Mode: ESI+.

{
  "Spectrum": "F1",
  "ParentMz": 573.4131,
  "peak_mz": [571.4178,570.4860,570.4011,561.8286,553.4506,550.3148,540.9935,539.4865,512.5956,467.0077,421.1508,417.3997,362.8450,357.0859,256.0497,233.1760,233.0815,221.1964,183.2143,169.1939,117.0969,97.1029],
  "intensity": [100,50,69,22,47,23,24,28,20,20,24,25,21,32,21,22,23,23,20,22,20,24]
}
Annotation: Fragments with one fitting formula: 169.1939 C12H25+, 97.1029 C7H13+. Retention 7.9 min.

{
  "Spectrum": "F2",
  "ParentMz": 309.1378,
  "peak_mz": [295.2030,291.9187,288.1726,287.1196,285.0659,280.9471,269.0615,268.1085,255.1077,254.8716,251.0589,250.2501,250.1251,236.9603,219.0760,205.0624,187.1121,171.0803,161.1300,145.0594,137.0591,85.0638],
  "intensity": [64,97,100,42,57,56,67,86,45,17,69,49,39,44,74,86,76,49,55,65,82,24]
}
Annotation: Precursor loses 3 H2O to 255.1077. Fragments with one fitting formula: 145.0594 C5H9N2O3+. Retention 4.8 min.

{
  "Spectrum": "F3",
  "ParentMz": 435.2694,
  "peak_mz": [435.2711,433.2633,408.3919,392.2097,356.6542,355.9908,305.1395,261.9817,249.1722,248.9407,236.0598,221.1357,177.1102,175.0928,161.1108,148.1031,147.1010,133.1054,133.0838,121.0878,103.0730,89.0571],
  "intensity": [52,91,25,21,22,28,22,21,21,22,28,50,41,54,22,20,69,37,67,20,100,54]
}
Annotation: Not annotated. Retention 4.4 min.

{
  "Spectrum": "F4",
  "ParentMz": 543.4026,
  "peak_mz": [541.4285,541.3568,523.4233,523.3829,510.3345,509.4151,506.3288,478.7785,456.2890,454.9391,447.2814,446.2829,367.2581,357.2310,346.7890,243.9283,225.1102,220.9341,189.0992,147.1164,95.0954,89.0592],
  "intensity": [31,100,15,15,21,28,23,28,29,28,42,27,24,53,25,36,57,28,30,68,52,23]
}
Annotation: Precursor loses H2S to 509.4151. Fragments with one fitting formula: 89.0592 C4H9O2+. Often a marker: 89.0592 (polyethylene glycol unit); isomers are possible. Retention 8.1 min.

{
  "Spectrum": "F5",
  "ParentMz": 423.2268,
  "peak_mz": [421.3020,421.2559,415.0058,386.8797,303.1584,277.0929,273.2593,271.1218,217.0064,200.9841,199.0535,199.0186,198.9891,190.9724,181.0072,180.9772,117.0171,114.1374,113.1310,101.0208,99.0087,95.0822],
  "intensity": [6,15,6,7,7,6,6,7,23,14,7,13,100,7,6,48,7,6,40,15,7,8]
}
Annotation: Fragments with one fitting formula: 113.1310 C8H17+, 99.0087 C4H3O3+. Retention 6.2 min.

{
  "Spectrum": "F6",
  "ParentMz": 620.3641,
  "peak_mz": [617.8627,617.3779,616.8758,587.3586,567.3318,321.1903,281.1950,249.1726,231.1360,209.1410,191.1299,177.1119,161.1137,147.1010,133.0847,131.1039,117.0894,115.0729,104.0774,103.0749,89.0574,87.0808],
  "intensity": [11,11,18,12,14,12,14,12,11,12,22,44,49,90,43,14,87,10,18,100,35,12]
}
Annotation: Ion formula probably C30H54NO12+. Estimated probability 0.59. Retention 4.7 min.
Fragment ions: 567.3318 C27H51O12+; 321.1903 C15H29O7+; 281.1950 C13H29O6+; 231.1360 C15H19O2+; 177.1119 C8H17O4+; 147.1010 C7H15O3+; 133.0847 C6H13O3+; 117.0894 C6H13O2+; 103.0749 C5H11O2+; 87.0808 C5H11O+

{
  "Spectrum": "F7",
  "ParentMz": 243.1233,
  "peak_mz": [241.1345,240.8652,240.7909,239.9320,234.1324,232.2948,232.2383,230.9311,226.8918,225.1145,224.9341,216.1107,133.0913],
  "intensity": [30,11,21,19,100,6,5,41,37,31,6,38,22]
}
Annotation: Precursor loses H2O to 225.1145, HCN to 216.1107. Retention 4.8 min.

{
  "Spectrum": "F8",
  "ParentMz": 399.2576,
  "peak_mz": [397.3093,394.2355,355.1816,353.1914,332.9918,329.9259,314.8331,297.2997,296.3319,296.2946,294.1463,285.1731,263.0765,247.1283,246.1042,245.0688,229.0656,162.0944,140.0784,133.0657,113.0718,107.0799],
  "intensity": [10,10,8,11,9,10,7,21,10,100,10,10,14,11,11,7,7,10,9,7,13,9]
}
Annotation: Fragments with one fitting formula: 113.0718 C5H9N2O+, 107.0799 C3H11N2O2+. Retention 5.9 min.

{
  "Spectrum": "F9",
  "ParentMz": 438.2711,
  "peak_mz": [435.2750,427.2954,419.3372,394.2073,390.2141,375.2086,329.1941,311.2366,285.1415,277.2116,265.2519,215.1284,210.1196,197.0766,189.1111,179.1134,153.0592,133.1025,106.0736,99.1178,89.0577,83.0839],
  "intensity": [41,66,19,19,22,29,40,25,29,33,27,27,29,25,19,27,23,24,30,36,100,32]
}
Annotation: Fragments with one fitting formula: 99.1178 C7H15+, 83.0839 C6H11+. Retention 7.2 min.

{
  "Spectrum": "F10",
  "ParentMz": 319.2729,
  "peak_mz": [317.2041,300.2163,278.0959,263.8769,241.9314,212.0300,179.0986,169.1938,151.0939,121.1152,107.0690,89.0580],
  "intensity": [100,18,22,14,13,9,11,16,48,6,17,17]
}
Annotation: Fragments with one fitting formula: 169.1938 C12H25+, 107.0690 C4H11O3+, 89.0580 C4H9O2+. Often a marker: 89.0580 (polyethylene glycol unit); isomers are possible. Retention 6.1 min.

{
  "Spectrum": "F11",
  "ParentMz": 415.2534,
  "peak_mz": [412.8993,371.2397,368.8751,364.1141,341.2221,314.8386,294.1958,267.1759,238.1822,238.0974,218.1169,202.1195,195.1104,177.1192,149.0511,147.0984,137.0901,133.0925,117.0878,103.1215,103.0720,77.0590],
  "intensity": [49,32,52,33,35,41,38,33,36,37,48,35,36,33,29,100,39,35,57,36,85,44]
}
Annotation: Fragments with one fitting formula: 103.1215 C5H15N2+, 77.0590 C3H9O2+. Retention 4.2 min.

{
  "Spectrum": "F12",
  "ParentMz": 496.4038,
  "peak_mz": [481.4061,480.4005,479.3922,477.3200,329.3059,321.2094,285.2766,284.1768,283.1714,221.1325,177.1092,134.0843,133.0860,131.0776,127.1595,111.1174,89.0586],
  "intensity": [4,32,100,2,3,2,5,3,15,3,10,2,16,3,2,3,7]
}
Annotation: Fragments with one fitting formula: 89.0586 C4H9O2+. Tentative formulas, best first: C29H54NO5+, score 0.15. Retention 7.3 min.

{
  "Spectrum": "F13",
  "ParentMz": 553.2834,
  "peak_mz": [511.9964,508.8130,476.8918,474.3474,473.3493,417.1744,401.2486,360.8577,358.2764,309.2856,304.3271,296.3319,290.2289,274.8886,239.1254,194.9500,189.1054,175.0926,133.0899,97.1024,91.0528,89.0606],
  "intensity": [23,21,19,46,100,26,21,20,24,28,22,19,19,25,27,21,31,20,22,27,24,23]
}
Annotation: Fragments with one fitting formula: 97.1024 C7H13+, 89.0606 C4H9O2+. Often a marker: 89.0606 (polyethylene glycol unit); isomers are possible. Retention 6.3 min.

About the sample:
Species: Homo sapiens
Instrument: maXis
Preparation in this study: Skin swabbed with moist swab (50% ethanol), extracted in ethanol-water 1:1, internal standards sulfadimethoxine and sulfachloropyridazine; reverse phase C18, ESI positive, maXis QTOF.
Clinical group: healthy
Method: C18 reverse phase, ESI positive, maXis
Extract: ethanol-water 1:1
Material: facial skin swab
Data set: Shiseido skin samples
Keywords: skin, beauty products
